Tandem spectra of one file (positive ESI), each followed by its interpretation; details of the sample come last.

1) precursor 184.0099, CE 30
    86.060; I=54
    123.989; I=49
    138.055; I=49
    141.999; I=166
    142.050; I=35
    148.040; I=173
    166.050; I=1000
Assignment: Ion C4H10NO3S2+, likely [M+H]+ of C4H9NO3S2; structure open. Much of the strong signal is not assigned to this ion. The spectrum may be mixed. RT = 3.9 min

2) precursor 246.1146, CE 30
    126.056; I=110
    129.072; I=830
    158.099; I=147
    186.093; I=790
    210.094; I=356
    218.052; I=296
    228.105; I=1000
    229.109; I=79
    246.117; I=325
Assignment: Mass differences fit 2 H2O to 210.094, C2H4O2 to 186.093. Formula: undetermined. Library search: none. RT = 3.4 min

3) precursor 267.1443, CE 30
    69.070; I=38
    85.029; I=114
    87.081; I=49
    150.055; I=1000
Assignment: Ion C11H23O7+, likely [M+H]+ of C11H22O7; structure open. Much of the strong signal is not assigned to this ion. The spectrum may be mixed. RT = 4.8 min

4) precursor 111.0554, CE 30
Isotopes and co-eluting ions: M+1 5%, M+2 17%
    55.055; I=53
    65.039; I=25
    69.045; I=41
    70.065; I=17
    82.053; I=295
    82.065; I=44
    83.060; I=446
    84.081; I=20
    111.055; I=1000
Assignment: Likely Imidazole-4-acetaldehyde, O=CCc1c[nH]cn1 (C5H6N2O, [M+H]+). Class: Azoles. RT = 3.7 min.
Assigned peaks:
111.055: C5H7N2O+ precursor
83.060: C4H7N2+ (loss of CO)
69.045: C3H5N2+ (loss of C2H2O)
55.055: C4H7+ (loss of CN2O)
Structure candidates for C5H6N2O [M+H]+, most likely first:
Imidazole-4-acetaldehyde, O=CCc1c[nH]cn1: 0.73
something else: 0.27

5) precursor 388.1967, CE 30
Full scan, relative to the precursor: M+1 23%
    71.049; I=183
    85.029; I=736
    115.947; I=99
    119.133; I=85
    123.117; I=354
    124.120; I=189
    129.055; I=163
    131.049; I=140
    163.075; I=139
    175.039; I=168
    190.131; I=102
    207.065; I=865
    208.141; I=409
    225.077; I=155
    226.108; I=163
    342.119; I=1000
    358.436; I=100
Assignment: Best ion formula, uncertain: C18H30NO8+. This ion alone may not settle the call. RT = 3.9 min.
Assigned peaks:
226.108: C11H16NO4+
225.077: C11H13O5+
207.065: C11H11O4+
175.039: C10H7O3+
163.075: C10H11O2+
131.049: C9H7O+
129.055: C6H9O3+
123.117: C9H15+
85.029: C4H5O2+
71.049: C4H7O+

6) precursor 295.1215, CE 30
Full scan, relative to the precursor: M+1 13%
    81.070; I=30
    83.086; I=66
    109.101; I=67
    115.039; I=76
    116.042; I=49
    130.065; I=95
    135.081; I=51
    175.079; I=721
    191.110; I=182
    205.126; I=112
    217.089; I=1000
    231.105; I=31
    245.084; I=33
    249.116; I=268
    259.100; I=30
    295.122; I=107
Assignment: Best ion formula, uncertain: C12H23O6S+. RT = 4.6 min.
Assigned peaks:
295.122: C12H23O6S+ precursor
249.116: C11H21O4S+ (loss of CH2O2)
217.089: C10H17O3S+ (loss of C2H6O3)
205.126: C10H21O2S+ (loss of C2H2O4)
191.110: C9H19O2S+
175.079: C8H15O2S+
135.081: C9H11O+
115.039: C5H7O3+
109.101: C8H13+
83.086: C6H11+

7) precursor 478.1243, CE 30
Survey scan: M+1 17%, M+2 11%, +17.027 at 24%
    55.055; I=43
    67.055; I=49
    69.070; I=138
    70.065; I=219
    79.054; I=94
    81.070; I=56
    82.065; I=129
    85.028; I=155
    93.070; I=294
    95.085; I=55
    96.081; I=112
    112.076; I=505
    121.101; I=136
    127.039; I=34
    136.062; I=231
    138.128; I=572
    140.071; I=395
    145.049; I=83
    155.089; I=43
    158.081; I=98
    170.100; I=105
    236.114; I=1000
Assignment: [M+H]+ of C16H31NO9S3; best candidate, uncertain: (Methylsulfanyl)octyl glucosinolate, CSCCCCCCCCC(=NOS(=O)(=O)O)SC1OC(CO)C(O)C(O)C1O. Class: Organooxygen compounds. RT = 4.4 min.
Assigned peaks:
170.100: C9H16NS+
158.081: C7H12NO3+
155.089: C9H15S+
145.049: C6H9O4+
140.071: C7H10NO2+
138.128: C9H16N+
121.101: C9H13+
112.076: C6H10NO+
96.081: C6H10N+
95.085: C7H11+
93.070: C7H9+
85.028: C4H5O2+
82.065: C5H8N+
81.070: C6H9+
79.054: C6H7+
70.065: C4H8N+
69.070: C5H9+
67.055: C5H7+
55.055: C4H7+
Structure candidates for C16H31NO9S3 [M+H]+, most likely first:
(Methylsulfanyl)octyl glucosinolate, CSCCCCCCCCC(=NOS(=O)(=O)O)SC1OC(CO)C(O)C(O)C1O: 0.51
something else: 0.49

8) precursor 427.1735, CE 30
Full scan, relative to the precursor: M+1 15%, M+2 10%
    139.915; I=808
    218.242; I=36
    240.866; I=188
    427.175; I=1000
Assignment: Best ion formula, uncertain: C19H32KO8+. This ion alone may not settle the call. RT = 3.7 min

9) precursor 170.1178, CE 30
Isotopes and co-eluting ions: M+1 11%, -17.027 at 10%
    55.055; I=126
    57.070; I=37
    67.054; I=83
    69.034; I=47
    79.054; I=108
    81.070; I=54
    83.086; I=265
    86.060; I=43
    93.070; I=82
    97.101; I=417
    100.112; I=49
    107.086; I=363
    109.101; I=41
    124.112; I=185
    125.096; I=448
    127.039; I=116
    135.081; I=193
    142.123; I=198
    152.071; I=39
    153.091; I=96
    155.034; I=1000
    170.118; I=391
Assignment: Composition C9H16NO2+; not identified further. RT = 3.9 min.
Assigned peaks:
170.118: C9H16NO2+ precursor
153.091: C9H13O2+ (loss of NH3)
142.123: C8H16NO+ (loss of CO)
135.081: C9H11O+ (loss of H2O + NH3)
125.096: C8H13O+ (loss of CH3NO)
124.112: C8H14N+ (loss of CH2O2)
109.101: C8H13+ (loss of CH3NO2)
107.086: C8H11+ (loss of CH5NO2)
100.112: C6H14N+ (loss of C3H2O2)
97.101: C7H13+ (loss of C2H3NO2)
93.070: C7H9+ (loss of C2H7NO2)
86.060: C4H8NO+ (loss of C5H8O)
83.086: C6H11+ (loss of C3H5NO2)
81.070: C6H9+ (loss of C3H7NO2)
79.054: C6H7+ (loss of C3H9NO2)
69.034: C4H5O+
67.054: C5H7+
55.055: C4H7+
Structure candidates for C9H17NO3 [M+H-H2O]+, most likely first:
9-amino-9-oxononanoic acid, NC(=O)CCCCCCCC(=O)O: 0.10
something else: 0.90

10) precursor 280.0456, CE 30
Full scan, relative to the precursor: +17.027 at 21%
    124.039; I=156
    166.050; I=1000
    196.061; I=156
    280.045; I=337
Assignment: Best ion formula, uncertain: C12H10NO7+. This ion alone may not settle the call. RT = 3.8 min.
Assigned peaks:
280.045: C12H10NO7+ precursor
196.061: C9H10NO4+ (loss of C3O3)
166.050: C8H8NO3+
124.039: C6H6NO2+

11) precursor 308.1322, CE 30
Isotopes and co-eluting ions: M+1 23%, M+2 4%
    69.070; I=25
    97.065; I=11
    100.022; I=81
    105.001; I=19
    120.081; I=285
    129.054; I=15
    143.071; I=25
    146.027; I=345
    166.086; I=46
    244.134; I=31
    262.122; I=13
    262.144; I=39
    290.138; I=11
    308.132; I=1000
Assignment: Formula candidates: C16H22NO3S+ (score 0.89, explains 85%). If right, neutral C16H21NO3S, [M+H]+. If C16H22NO3S+: fragments: 262.144 C15H20NO3+, 244.134 C15H18NO2+, 166.086 C9H12NO2+, 146.027 C5H8NO2S+, 143.071 C7H11O3+, 129.054 C6H9O3+, 120.081 C8H10N+, 105.001 C3H5O2S+, 100.022 C4H6NS+, 69.070 C5H9+. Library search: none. RT = 4.5 min

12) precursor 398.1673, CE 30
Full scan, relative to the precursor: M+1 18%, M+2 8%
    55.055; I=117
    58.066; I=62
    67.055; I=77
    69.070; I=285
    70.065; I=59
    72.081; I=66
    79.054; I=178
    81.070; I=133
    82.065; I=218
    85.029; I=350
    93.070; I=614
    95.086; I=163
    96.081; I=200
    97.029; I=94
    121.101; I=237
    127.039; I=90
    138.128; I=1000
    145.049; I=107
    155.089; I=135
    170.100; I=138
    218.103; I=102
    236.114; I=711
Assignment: Tentatively 8-methylthiooctylglucosinolate, CSCCCCCCCCC(=NO)SC1OC(CO)C(O)C(O)C1O or a related isomer (C16H31NO6S2, [M+H]+). Class: Organooxygen compounds. RT = 4.5 min.
Assigned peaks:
236.114: C10H22NOS2+
218.103: C10H20NS2+
170.100: C9H16NS+
155.089: C9H15S+
145.049: C6H9O4+
138.128: C9H16N+
127.039: C6H7O3+
121.101: C9H13+
97.029: C5H5O2+
96.081: C6H10N+
95.086: C7H11+
93.070: C7H9+
85.029: C4H5O2+
82.065: C5H8N+
81.070: C6H9+
79.054: C6H7+
72.081: C4H10N+
70.065: C4H8N+
69.070: C5H9+
67.055: C5H7+
58.066: C3H8N+
55.055: C4H7+
Structure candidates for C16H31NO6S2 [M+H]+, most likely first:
8-methylthiooctylglucosinolate, CSCCCCCCCCC(=NO)SC1OC(CO)C(O)C(O)C1O: 0.32
something else: 0.68

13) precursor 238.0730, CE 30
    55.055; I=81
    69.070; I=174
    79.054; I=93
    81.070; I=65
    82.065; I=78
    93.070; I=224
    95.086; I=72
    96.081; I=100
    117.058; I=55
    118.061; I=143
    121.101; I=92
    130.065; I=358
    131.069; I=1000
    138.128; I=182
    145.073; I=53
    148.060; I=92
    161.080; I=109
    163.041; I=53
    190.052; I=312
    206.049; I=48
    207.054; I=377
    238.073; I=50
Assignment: Composition C11H13N2O2S+; not identified further. The selected precursor is its M+1 isotope peak. RT = 5.0 min

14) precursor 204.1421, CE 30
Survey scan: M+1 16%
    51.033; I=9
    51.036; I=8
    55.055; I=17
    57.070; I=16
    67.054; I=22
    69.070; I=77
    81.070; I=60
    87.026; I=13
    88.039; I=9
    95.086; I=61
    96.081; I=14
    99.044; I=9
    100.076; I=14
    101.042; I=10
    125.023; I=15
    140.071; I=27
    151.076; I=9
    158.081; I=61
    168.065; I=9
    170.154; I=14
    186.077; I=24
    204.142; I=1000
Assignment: Ion C10H22NOS+, likely [M+H]+ of C10H21NOS; structure open. RT = 4.2 min.
Assigned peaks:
204.142: C10H22NOS+ precursor
170.154: C10H20NO+ (loss of H2S)
101.042: C5H9S+
100.076: C5H10NO+
96.081: C6H10N+
95.086: C7H11+
87.026: C4H7S+
81.070: C6H9+
69.070: C5H9+
67.054: C5H7+
57.070: C4H9+
55.055: C4H7+

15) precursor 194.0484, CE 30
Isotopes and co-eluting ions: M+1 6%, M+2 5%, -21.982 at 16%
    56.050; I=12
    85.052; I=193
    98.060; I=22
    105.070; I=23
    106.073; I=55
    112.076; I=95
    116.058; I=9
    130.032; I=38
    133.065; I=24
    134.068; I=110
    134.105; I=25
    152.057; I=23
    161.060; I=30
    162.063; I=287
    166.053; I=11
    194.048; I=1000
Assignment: Composition C6H12NO4S+; not identified further. Possibly formed in the source. RT = 3.9 min

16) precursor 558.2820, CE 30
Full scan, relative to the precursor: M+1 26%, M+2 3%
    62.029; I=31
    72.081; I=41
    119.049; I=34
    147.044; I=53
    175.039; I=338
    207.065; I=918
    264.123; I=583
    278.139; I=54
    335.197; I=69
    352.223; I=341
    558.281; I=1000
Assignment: Tentatively N(1),N(8)-bis(sinapoyl)-spermidine, COc1cc(C=CC(=O)NCCCCNCCCNC(=O)C=Cc2cc(OC)c(O)c(OC)c2)cc(OC)c1O or a related isomer (C29H39N3O8, [M+H]+). RT = 3.9 min.
Assigned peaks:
558.281: C29H40N3O8+ precursor
352.223: C18H30N3O4+
335.197: C18H27N2O4+
278.139: C15H20NO4+
264.123: C14H18NO4+
207.065: C11H11O4+
175.039: C10H7O3+
147.044: C9H7O2+
72.081: C4H10N+
Structure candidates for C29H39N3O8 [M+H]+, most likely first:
N(1),N(8)-bis(sinapoyl)-spermidine, COc1cc(C=CC(=O)NCCCCNCCCNC(=O)C=Cc2cc(OC)c(O)c(OC)c2)cc(OC)c1O: 0.33
COc1cc(C=CC(=O)NCCCCN(CCCN)C(=O)C=Cc2cc(OC)c(O)c(OC)c2)cc(OC)c1O: 0.11
COc1cc(C=CC(=O)NCCCN(CCCCN)C(=O)C=Cc2cc(OC)c(O)c(OC)c2)cc(OC)c1O: 0.09
something else: 0.47

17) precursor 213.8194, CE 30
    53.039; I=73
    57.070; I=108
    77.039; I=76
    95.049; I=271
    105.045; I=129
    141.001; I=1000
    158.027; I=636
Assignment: Formula: undetermined. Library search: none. RT = 5.0 min

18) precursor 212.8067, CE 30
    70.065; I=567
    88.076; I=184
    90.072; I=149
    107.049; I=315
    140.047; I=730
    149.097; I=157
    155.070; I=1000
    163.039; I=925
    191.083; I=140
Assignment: Formula: undetermined. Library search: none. RT = 4.7 min

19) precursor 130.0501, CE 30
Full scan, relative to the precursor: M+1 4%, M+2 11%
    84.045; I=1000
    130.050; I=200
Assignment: Ion C5H8NO3+, likely [M+H]+ of C5H7NO3; structure open. RT = 3.9 min.
Assigned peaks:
130.050: C5H8NO3+ precursor
84.045: C4H6NO+ (loss of CH2O2)
Structure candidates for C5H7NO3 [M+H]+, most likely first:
Pyroglutamic acid, O=C1CCC(C(=O)O)N1: 0.30
(3-methyl-4-oxoazetidin-2-yl) formate, CC1C(=O)NC1OC=O: 0.05
something else: 0.65

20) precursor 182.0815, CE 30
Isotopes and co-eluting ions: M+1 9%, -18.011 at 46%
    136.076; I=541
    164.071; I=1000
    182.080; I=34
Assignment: Ion C9H12NO3+, likely [M+H]+ of C9H11NO3; structure open. RT = 4.4 min.
Assigned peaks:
182.080: C9H12NO3+ precursor
164.071: C9H10NO2+ (loss of H2O)
136.076: C8H10NO+ (loss of CH2O2)
Structure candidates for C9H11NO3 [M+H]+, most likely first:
Tyrosine, NC(Cc1ccc(O)cc1)C(=O)O: 0.13
something else: 0.87

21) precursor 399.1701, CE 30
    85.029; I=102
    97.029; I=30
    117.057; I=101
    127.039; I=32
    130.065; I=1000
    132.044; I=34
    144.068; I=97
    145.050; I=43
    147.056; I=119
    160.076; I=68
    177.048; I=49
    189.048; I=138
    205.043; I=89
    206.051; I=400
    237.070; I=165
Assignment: Tentatively 8-methylthiooctylglucosinolate, CSCCCCCCCCC(=NO)SC1OC(CO)C(O)C(O)C1O or a related isomer (C16H31NO6S2, [M+H]+). Class: Organooxygen compounds. The selected precursor is its M+1 isotope peak. The spectrum may be mixed. RT = 5.0 min

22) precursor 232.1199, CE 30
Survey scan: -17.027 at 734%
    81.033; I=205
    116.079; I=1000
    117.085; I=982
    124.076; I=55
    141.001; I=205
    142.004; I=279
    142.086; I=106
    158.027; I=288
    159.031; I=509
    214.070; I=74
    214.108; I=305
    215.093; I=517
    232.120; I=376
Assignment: Mass differences fit NH3 to 215.093. Fragments with one fitting formula: 142.086 C7H12NO2+, 124.076 C7H10NO+, 81.033 C5H5O+. Formula: undetermined. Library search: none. RT = 4.7 min

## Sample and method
Organism: Arabidopsis thaliana
Instrument: Thermo Q Exactive HF hybrid Orbitrap
Run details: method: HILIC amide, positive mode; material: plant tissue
Dataset: Arabidopsis Nit1 knockout metabolomics
